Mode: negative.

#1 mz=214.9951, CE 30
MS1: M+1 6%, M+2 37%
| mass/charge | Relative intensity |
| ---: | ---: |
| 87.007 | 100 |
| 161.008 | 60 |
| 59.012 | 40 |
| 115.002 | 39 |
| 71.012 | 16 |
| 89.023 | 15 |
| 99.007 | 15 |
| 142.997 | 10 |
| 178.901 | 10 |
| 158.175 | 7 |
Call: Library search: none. Ranked ion formulas (unconfirmed): C5H8ClO7- (score 0.25, explains 89%). Low-mass fragments fit 142.997 C5H3O5-, 115.002 C4H3O4-, 89.023 C3H5O3-, 87.007 C3H3O3-, 71.012 C3H3O2-, 59.012 C2H3O2-. Often a marker: 89.023 (lactate); isomers are possible. It comes off at 6.9 min.

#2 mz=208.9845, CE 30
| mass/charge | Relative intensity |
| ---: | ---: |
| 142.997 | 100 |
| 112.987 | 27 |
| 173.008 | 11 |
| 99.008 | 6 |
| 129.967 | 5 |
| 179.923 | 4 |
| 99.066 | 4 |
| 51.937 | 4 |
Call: Likely Dehydroascorbic acid, O=C1OC(C(O)CO)C(=O)C1=O (C6H6O6, [M+Cl]-). Estimated probability 0.79. The spectrum may be mixed. It comes off at 6.9 min.
Candidates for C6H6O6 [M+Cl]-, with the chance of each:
- Dehydroascorbic acid, O=C1OC(C(O)CO)C(=O)C1=O (0.79)
- none of these (0.21)
Peak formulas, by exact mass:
- m/z 99.008 C4H3O3-
- m/z 112.987 C4HO4- (piece *C1OC(=O)C(=O)C1=O)
- m/z 142.997 C5H3O5- (piece *C(O)C1OC(=O)C(=O)C1=O)
- m/z 173.008 C6H5O6- loss of HCl

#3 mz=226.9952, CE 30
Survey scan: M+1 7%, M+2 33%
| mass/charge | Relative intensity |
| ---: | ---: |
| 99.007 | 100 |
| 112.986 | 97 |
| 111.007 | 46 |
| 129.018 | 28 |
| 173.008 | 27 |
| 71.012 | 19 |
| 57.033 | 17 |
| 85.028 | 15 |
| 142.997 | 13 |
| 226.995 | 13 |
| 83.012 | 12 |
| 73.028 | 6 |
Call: Likely formula C6H9ClO7 ([M-H]-, ion C6H8ClO7-). Estimated probability 0.81. It comes off at 6.9 min.
Candidates, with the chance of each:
- O=C1OC(C(O)CO)C2(O)OC12O as [M+Cl]- (0.08)
- 5-[(1S)-1,2-dihydroxyethyl]-4-hydroperoxyoxolane-2,3-dione, O=C1OC(C(O)CO)C(OO)C1=O as [M+Cl]- (0.07)
- 5-[(1S)-1,2-dihydroxyethyl]-3,3-dihydroxyoxolane-2,4-dione, O=C1OC(C(O)CO)C(=O)C1(O)O as [M+Cl]- (0.06)
- O=C(O)C(O)C(O)C(Cl)C(O)C(=O)O as [M-H]- (in silico) (0.04)
- none of these (0.75)
Peak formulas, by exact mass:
- m/z 57.033 C3H5O-
- m/z 71.012 C3H3O2-
- m/z 73.028 C3H5O2-
- m/z 83.012 C4H3O2-
- m/z 85.028 C4H5O2-
- m/z 99.007 C4H3O3-
- m/z 111.007 C5H3O3-
- m/z 112.986 C4HO4-
- m/z 129.018 C5H5O4- loss of CH3ClO3
- m/z 142.997 C5H3O5- loss of CH5ClO2
- m/z 173.008 C6H5O6- loss of H3ClO
- m/z 226.995 C6H8ClO7- (precursor)

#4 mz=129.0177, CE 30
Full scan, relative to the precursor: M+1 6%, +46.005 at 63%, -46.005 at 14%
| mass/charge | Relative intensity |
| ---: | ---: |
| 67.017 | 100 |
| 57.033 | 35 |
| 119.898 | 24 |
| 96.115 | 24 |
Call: Tentative composition C5H5O4-. Estimated probability 0.52. It comes off at 6.9 min.
Peak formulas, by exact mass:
- m/z 57.033 C3H5O- loss of C2O3
- m/z 67.017 C4H3O- loss of CH2O3

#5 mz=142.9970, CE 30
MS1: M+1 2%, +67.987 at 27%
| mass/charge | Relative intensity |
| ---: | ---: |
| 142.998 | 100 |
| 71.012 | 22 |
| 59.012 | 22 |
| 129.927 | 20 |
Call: The ion is C5H3O5-. This scan alone may not settle the call. Estimated probability 0.94. It comes off at 6.9 min.
Peak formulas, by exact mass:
- m/z 59.012 C2H3O2- loss of C3O3
- m/z 71.012 C3H3O2- loss of C2O3
- m/z 142.998 C5H3O5- (precursor)

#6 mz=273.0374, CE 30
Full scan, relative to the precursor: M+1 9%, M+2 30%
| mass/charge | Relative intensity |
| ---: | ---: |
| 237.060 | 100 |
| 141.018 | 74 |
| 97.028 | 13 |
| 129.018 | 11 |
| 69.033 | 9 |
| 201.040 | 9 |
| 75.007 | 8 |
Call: Likely formula C8H14O8 ([M+Cl]-, ion C8H14ClO8-). Estimated probability 0.78. It comes off at 6.9 min.
Candidates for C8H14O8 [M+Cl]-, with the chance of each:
- 3,4,5-trihydroxy-6-(1,2,3-trihydroxypropyl)oxan-2-one, O=C1OC(C(O)C(O)CO)C(O)C(O)C1O (0.09)
- O=C1OC(C(O)C(O)C(O)CO)C(O)C1O (0.09)
- O=C(O)C(=O)CC(O)C(O)C(O)C(O)CO (0.05)
- 1,2,3,6,7,8-hexahydroxyoctane-4,5-dione, O=C(C(=O)C(O)C(O)CO)C(O)C(O)CO (0.05)
- 3-Deoxy-manno-oct-2-ulosonic acid, O=C(O)C1(O)CC(O)C(O)C(C(O)CO)O1 (0.05)
- none of these (0.67)
Peak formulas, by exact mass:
- m/z 69.033 C4H5O-
- m/z 75.007 C2H3O3-
- m/z 97.028 C5H5O2-
- m/z 129.018 C5H5O4-
- m/z 141.018 C6H5O4-
- m/z 201.040 C8H9O6- loss of H5ClO2
- m/z 237.060 C8H13O8- loss of HCl

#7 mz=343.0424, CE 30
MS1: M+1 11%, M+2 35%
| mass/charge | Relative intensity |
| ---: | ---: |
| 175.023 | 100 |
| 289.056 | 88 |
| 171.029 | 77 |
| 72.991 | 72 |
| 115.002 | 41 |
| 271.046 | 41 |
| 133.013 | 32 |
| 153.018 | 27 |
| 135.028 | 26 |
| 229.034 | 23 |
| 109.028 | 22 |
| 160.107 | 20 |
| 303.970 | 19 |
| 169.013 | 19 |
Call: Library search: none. Ranked ion formulas (unconfirmed): C11H16ClO10- (score 0.24, explains 91%). Low-mass fragments fit 115.002 C4H3O4-, 72.991 C2HO3-. It comes off at 6.9 min.

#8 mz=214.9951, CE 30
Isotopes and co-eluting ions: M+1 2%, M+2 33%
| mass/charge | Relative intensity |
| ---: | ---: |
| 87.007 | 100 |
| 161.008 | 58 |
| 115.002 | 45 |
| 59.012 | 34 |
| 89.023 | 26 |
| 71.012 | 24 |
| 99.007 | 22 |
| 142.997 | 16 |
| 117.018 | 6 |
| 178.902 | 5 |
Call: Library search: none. Ranked ion formulas (unconfirmed): C5H8ClO7- (score 0.30, explains 96%). Low-mass fragments fit 142.997 C5H3O5-, 115.002 C4H3O4-, 89.023 C3H5O3-, 87.007 C3H3O3-, 71.012 C3H3O2-, 59.012 C2H3O2-. Often a marker: 89.023 (lactate); isomers are possible. It comes off at 6.9 min.

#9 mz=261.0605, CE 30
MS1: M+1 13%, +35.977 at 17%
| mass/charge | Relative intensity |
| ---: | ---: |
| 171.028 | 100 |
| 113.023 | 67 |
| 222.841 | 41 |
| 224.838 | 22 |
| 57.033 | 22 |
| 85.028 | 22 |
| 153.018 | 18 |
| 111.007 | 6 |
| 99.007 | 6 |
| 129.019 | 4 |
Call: Likely formula C10H14O8 ([M-H]-, ion C10H13O8-). Estimated probability 0.88. It comes off at 6.9 min.
Peak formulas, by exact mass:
- m/z 57.033 C3H5O-
- m/z 85.028 C4H5O2-
- m/z 99.007 C4H3O3-
- m/z 111.007 C5H3O3-
- m/z 113.023 C5H5O3-
- m/z 129.019 C5H5O4-
- m/z 153.018 C7H5O4-
- m/z 171.028 C7H7O5- loss of C3H6O3

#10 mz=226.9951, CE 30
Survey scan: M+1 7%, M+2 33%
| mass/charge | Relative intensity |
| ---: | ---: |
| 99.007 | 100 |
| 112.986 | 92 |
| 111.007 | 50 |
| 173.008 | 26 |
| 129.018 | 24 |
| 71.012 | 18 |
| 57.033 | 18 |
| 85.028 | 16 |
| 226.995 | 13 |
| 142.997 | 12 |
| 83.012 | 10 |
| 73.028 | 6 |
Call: Likely formula C6H9ClO7 ([M-H]-, ion C6H8ClO7-). Estimated probability 0.81. It comes off at 7.0 min.
Candidates, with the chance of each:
- O=C1OC(C(O)CO)C2(O)OC12O as [M+Cl]- (0.08)
- 5-[(1S)-1,2-dihydroxyethyl]-4-hydroperoxyoxolane-2,3-dione, O=C1OC(C(O)CO)C(OO)C1=O as [M+Cl]- (0.07)
- 5-[(1S)-1,2-dihydroxyethyl]-3,3-dihydroxyoxolane-2,4-dione, O=C1OC(C(O)CO)C(=O)C1(O)O as [M+Cl]- (0.06)
- O=C(O)C(O)C(O)C(Cl)C(O)C(=O)O as [M-H]- (in silico) (0.04)
- none of these (0.75)
Peak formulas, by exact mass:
- m/z 57.033 C3H5O-
- m/z 71.012 C3H3O2-
- m/z 73.028 C3H5O2-
- m/z 83.012 C4H3O2-
- m/z 85.028 C4H5O2-
- m/z 99.007 C4H3O3-
- m/z 111.007 C5H3O3-
- m/z 112.986 C4HO4-
- m/z 129.018 C5H5O4- loss of CH3ClO3
- m/z 142.997 C5H3O5- loss of CH5ClO2
- m/z 173.008 C6H5O6- loss of H3ClO
- m/z 226.995 C6H8ClO7- (precursor)

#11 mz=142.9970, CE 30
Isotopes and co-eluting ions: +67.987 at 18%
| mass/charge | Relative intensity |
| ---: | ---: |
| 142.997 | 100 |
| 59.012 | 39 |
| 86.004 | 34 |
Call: Tentative composition C5H3O5-. This scan alone may not settle the call. Estimated probability 0.88. It comes off at 7.0 min.
Peak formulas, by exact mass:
- m/z 59.012 C2H3O2- loss of C3O3
- m/z 142.997 C5H3O5- (precursor)

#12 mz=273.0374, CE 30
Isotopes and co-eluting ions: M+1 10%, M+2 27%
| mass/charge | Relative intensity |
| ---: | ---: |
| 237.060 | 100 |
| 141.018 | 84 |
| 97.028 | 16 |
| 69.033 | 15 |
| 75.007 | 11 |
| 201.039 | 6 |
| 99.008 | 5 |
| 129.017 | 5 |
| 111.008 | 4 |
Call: Likely formula C8H14O8 ([M+Cl]-, ion C8H14ClO8-). Estimated probability 0.78. It comes off at 7.0 min.
Candidates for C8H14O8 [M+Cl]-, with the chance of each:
- 3,4,5-trihydroxy-6-(1,2,3-trihydroxypropyl)oxan-2-one, O=C1OC(C(O)C(O)CO)C(O)C(O)C1O (0.09)
- O=C1OC(C(O)C(O)C(O)CO)C(O)C1O (0.09)
- O=C(O)C(=O)CC(O)C(O)C(O)C(O)CO (0.05)
- 1,2,3,6,7,8-hexahydroxyoctane-4,5-dione, O=C(C(=O)C(O)C(O)CO)C(O)C(O)CO (0.05)
- 3-Deoxy-manno-oct-2-ulosonic acid, O=C(O)C1(O)CC(O)C(O)C(C(O)CO)O1 (0.05)
- none of these (0.67)
Peak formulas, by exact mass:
- m/z 69.033 C4H5O-
- m/z 75.007 C2H3O3-
- m/z 97.028 C5H5O2-
- m/z 99.008 C4H3O3-
- m/z 111.008 C5H3O3-
- m/z 129.017 C5H5O4-
- m/z 141.018 C6H5O4-
- m/z 201.039 C8H9O6- loss of H5ClO2
- m/z 237.060 C8H13O8- loss of HCl

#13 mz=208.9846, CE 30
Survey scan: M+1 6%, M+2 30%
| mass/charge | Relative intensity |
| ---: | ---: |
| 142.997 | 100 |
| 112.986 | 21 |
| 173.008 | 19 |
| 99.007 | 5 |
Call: Likely Dehydroascorbic acid, O=C1OC(C(O)CO)C(=O)C1=O (C6H6O6, [M+Cl]-). Estimated probability 0.80. It comes off at 7.0 min.
Candidates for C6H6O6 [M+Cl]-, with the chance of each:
- Dehydroascorbic acid, O=C1OC(C(O)CO)C(=O)C1=O (0.80)
- none of these (0.20)
Peak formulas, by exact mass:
- m/z 99.007 C4H3O3-
- m/z 112.986 C4HO4- (piece *C1OC(=O)C(=O)C1=O)
- m/z 142.997 C5H3O5- (piece *C(O)C1OC(=O)C(=O)C1=O)
- m/z 173.008 C6H5O6- loss of HCl

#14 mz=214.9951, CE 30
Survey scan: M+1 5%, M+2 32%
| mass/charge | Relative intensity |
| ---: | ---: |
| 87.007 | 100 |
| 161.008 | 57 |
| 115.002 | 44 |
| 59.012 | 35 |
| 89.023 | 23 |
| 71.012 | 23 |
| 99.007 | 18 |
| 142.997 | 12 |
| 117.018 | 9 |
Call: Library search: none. Ranked ion formulas (unconfirmed): C5H8ClO7- (score 0.21, explains 91%). Low-mass fragments fit 142.997 C5H3O5-, 115.002 C4H3O4-, 89.023 C3H5O3-, 87.007 C3H3O3-, 71.012 C3H3O2-, 59.012 C2H3O2-. Often a marker: 89.023 (lactate); isomers are possible. It comes off at 7.0 min.

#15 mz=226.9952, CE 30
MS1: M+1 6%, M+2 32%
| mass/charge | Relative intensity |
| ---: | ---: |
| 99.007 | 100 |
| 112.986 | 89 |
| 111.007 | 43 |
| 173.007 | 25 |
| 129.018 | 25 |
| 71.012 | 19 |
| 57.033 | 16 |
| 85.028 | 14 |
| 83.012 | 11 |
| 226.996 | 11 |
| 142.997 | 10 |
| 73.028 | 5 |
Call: Likely formula C6H9ClO7 ([M-H]-, ion C6H8ClO7-). Estimated probability 0.81. It comes off at 7.0 min.
Candidates, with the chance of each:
- O=C1OC(C(O)CO)C2(O)OC12O as [M+Cl]- (0.08)
- 5-[(1S)-1,2-dihydroxyethyl]-4-hydroperoxyoxolane-2,3-dione, O=C1OC(C(O)CO)C(OO)C1=O as [M+Cl]- (0.07)
- 5-[(1S)-1,2-dihydroxyethyl]-3,3-dihydroxyoxolane-2,4-dione, O=C1OC(C(O)CO)C(=O)C1(O)O as [M+Cl]- (0.06)
- O=C(O)C(O)C(O)C(Cl)C(O)C(=O)O as [M-H]- (in silico) (0.04)
- none of these (0.75)
Peak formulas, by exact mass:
- m/z 57.033 C3H5O-
- m/z 71.012 C3H3O2-
- m/z 73.028 C3H5O2-
- m/z 83.012 C4H3O2-
- m/z 85.028 C4H5O2-
- m/z 99.007 C4H3O3-
- m/z 111.007 C5H3O3-
- m/z 112.986 C4HO4-
- m/z 129.018 C5H5O4- loss of CH3ClO3
- m/z 142.997 C5H3O5- loss of CH5ClO2
- m/z 173.007 C6H5O6- loss of H3ClO
- m/z 226.996 C6H8ClO7- (precursor)

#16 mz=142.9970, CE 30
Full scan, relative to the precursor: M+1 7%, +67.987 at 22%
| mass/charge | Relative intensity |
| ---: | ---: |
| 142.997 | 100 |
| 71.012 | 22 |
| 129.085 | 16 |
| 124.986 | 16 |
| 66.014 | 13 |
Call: Tentative composition C5H3O5-. Estimated probability 0.90. It comes off at 7.0 min.
Peak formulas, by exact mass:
- m/z 71.012 C3H3O2- loss of C2O3
- m/z 142.997 C5H3O5- (precursor)

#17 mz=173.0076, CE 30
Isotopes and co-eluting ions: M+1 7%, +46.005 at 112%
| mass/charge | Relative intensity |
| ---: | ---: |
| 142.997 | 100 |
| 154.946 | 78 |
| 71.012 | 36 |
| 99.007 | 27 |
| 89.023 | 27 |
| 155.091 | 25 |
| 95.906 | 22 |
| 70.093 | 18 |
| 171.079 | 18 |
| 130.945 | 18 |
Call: Likely Dehydroascorbic acid, O=C1OC(C(O)CO)C(=O)C1=O (C6H6O6, [M-H]-). This scan alone may not settle the call. Estimated probability 0.87. It comes off at 7.0 min.
Candidates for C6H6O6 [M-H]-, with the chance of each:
- Dehydroascorbic acid, O=C1OC(C(O)CO)C(=O)C1=O (0.87)
- none of these (0.13)
Peak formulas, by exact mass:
- m/z 71.012 C3H3O2-
- m/z 89.023 C3H5O3- loss of C3O3
- m/z 99.007 C4H3O3- loss of C2H2O3
- m/z 142.997 C5H3O5- loss of CH2O

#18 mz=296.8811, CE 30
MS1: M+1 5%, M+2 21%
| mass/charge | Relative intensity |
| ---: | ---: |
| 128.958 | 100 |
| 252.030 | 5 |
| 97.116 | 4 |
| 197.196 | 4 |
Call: Likely inorganic or metal-containing ion. Estimated probability 0.65. It comes off at 7.0 min.

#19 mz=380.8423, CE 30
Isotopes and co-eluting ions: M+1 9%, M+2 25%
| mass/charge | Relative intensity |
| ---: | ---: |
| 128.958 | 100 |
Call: Likely inorganic or metal-containing ion. Estimated probability 0.65. It comes off at 7.0 min.

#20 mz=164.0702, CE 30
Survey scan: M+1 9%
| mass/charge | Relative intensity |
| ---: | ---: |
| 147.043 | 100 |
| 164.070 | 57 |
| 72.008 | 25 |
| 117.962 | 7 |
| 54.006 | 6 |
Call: Likely formula C9H11NO2 ([M-H]-, ion C9H10NO2-). Estimated probability 0.88. It comes off at 7.0 min.
Peak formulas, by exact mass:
- m/z 72.008 C2H2NO2- loss of C7H8
- m/z 147.043 C9H7O2- loss of NH3
- m/z 164.070 C9H10NO2- (precursor)

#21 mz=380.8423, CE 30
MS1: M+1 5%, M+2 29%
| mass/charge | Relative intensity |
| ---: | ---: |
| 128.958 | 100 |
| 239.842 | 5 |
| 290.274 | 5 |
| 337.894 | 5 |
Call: Likely inorganic or metal-containing ion. Estimated probability 0.65. It comes off at 7.2 min.

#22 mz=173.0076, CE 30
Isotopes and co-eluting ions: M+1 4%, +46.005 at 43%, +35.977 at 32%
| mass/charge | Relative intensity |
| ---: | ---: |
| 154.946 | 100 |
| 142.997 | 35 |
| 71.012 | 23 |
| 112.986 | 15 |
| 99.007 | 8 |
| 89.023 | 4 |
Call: The ion is C6H5O6-. Much of the strong signal is not assigned to this ion. It comes off at 7.2 min.

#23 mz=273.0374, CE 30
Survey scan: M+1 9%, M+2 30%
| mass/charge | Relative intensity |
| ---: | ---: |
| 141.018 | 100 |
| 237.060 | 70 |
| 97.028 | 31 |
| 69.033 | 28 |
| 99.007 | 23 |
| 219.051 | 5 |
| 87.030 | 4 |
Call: Tentative composition C8H14ClO8-. Estimated probability 0.60. It comes off at 7.2 min.
Candidates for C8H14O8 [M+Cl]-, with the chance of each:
- O=C1OC(C(O)C(O)C(O)CO)C(O)C1O (0.21)
- O=C(O)C(=O)CC(O)C(O)C(O)C(O)CO (0.11)
- 3,4,5-trihydroxy-6-(1,2,3-trihydroxypropyl)oxan-2-one, O=C1OC(C(O)C(O)CO)C(O)C(O)C1O (0.05)
- 3-Deoxy-manno-oct-2-ulosonic acid, O=C(O)C1(O)CC(O)C(O)C(C(O)CO)O1 (0.04)
- O=C(O)C1(O)CC(O)C(C(O)C(O)CO)O1 (0.03)
- none of these (0.56)
Peak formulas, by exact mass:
- m/z 69.033 C4H5O-
- m/z 97.028 C5H5O2-
- m/z 99.007 C4H3O3-
- m/z 141.018 C6H5O4-
- m/z 219.051 C8H11O7- loss of H3ClO
- m/z 237.060 C8H13O8- loss of HCl

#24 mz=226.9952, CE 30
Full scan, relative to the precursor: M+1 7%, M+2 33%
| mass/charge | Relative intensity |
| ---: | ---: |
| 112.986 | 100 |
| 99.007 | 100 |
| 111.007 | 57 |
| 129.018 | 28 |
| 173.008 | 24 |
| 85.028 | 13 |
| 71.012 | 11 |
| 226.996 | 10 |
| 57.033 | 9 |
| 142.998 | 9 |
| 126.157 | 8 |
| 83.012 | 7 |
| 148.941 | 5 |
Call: Likely formula C6H9ClO7 ([M-H]-, ion C6H8ClO7-). Estimated probability 0.81. It comes off at 7.2 min.
Candidates, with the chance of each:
- O=C1OC(C(O)CO)C2(O)OC12O as [M+Cl]- (0.08)
- 5-[(1S)-1,2-dihydroxyethyl]-4-hydroperoxyoxolane-2,3-dione, O=C1OC(C(O)CO)C(OO)C1=O as [M+Cl]- (0.07)
- 5-[(1S)-1,2-dihydroxyethyl]-3,3-dihydroxyoxolane-2,4-dione, O=C1OC(C(O)CO)C(=O)C1(O)O as [M+Cl]- (0.06)
- O=C(O)C(O)C(O)C(Cl)C(O)C(=O)O as [M-H]- (in silico) (0.04)
- none of these (0.75)
Peak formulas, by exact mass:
- m/z 57.033 C3H5O-
- m/z 71.012 C3H3O2-
- m/z 83.012 C4H3O2-
- m/z 85.028 C4H5O2-
- m/z 99.007 C4H3O3-
- m/z 111.007 C5H3O3-
- m/z 112.986 C4HO4-
- m/z 129.018 C5H5O4- loss of CH3ClO3
- m/z 142.998 C5H3O5- loss of CH5ClO2
- m/z 173.008 C6H5O6- loss of H3ClO
- m/z 226.996 C6H8ClO7- (precursor)

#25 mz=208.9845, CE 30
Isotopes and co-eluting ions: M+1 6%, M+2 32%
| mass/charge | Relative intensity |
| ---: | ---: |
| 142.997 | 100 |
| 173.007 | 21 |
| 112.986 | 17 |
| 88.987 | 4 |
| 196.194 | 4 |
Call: Likely Dehydroascorbic acid, O=C1OC(C(O)CO)C(=O)C1=O (C6H6O6, [M+Cl]-). Estimated probability 0.78. It comes off at 7.2 min.
Candidates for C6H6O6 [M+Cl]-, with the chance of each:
- Dehydroascorbic acid, O=C1OC(C(O)CO)C(=O)C1=O (0.78)
- none of these (0.22)
Peak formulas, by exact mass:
- m/z 88.987 C2HO4-
- m/z 112.986 C4HO4- (piece *C1OC(=O)C(=O)C1=O)
- m/z 142.997 C5H3O5- (piece *C(O)C1OC(=O)C(=O)C1=O)
- m/z 173.007 C6H5O6- loss of HCl

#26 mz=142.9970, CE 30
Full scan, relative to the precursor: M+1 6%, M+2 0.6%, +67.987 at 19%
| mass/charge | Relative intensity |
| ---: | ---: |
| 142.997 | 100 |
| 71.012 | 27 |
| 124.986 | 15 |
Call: Tentative composition C5H3O5-. This scan alone may not settle the call. Estimated probability 0.90. It comes off at 7.2 min.
Peak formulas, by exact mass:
- m/z 71.012 C3H3O2- loss of C2O3
- m/z 142.997 C5H3O5- (precursor)

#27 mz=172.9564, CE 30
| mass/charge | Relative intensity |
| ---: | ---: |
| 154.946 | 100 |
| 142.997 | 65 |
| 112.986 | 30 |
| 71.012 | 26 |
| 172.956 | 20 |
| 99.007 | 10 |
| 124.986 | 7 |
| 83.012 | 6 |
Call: Likely inorganic or metal-containing ion. Estimated probability 0.80. The spectrum may be mixed. It comes off at 7.2 min.

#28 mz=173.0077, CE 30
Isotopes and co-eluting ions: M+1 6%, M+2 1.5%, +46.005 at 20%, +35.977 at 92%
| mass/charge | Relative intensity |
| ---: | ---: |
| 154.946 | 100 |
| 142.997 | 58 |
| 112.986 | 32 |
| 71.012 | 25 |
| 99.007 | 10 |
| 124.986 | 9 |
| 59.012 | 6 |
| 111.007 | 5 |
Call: The ion is C6H5O6-. Class: Lactones. Estimated probability 1.00. It comes off at 7.3 min.
Peak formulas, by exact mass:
- m/z 59.012 C2H3O2-
- m/z 71.012 C3H3O2-
- m/z 99.007 C4H3O3- loss of C2H2O3
- m/z 111.007 C5H3O3- loss of CH2O3
- m/z 112.986 C4HO4- loss of C2H4O2
- m/z 142.997 C5H3O5- loss of CH2O

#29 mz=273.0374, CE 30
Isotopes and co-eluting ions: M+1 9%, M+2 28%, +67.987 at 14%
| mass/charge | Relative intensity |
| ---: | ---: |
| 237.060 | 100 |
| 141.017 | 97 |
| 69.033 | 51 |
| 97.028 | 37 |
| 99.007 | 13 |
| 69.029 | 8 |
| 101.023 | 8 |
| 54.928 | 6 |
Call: Tentative composition C8H14ClO8-. Estimated probability 0.60. It comes off at 7.3 min.
Candidates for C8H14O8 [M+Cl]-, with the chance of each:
- O=C1OC(C(O)C(O)C(O)CO)C(O)C1O (0.21)
- O=C(O)C(=O)CC(O)C(O)C(O)C(O)CO (0.11)
- 3,4,5-trihydroxy-6-(1,2,3-trihydroxypropyl)oxan-2-one, O=C1OC(C(O)C(O)CO)C(O)C(O)C1O (0.05)
- 3-Deoxy-manno-oct-2-ulosonic acid, O=C(O)C1(O)CC(O)C(O)C(C(O)CO)O1 (0.04)
- O=C(O)C1(O)CC(O)C(C(O)C(O)CO)O1 (0.03)
- none of these (0.56)
Peak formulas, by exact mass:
- m/z 69.033 C4H5O-
- m/z 97.028 C5H5O2-
- m/z 99.007 C4H3O3-
- m/z 101.023 C4H5O3-
- m/z 141.017 C6H5O4-
- m/z 237.060 C8H13O8- loss of HCl

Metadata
Sample origin: Homo sapiens
Instrument: Thermo Q Exactive Plus Orbitrap
Study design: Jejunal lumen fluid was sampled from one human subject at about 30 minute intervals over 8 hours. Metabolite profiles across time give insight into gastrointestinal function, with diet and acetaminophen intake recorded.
Sample: time: time point 5; material: jejunum lumen supernatant; method: HILIC, negative mode; factor: Time point 5
Title: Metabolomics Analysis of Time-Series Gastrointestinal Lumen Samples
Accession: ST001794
